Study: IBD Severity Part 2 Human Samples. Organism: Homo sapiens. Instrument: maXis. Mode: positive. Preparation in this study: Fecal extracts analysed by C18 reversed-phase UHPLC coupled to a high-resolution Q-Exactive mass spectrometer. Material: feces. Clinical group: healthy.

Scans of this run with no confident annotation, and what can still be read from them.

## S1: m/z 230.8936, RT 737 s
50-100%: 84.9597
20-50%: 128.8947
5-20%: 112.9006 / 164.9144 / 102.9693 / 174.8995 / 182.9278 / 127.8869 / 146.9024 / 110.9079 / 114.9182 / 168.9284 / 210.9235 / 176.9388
Likely inorganic or metal-containing ion. Confidence 0.80.

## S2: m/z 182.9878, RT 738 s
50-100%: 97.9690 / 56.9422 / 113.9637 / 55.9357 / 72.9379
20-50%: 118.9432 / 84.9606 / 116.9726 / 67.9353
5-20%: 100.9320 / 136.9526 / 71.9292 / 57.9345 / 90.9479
Likely inorganic or metal-containing ion. Confidence 0.80.

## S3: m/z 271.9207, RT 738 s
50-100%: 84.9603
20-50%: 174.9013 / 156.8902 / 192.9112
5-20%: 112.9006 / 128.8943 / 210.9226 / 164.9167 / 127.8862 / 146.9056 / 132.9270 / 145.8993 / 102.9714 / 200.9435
Likely inorganic or metal-containing ion. Confidence 0.80.

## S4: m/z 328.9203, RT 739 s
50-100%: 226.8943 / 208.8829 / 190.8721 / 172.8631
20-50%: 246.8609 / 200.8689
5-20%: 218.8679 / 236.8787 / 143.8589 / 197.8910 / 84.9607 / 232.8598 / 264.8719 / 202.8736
Likely inorganic or metal-containing ion. Confidence 0.80.

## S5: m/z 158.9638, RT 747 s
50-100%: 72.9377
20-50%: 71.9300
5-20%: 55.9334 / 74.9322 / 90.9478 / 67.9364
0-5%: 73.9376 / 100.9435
Likely inorganic or metal-containing ion. Confidence 0.80.
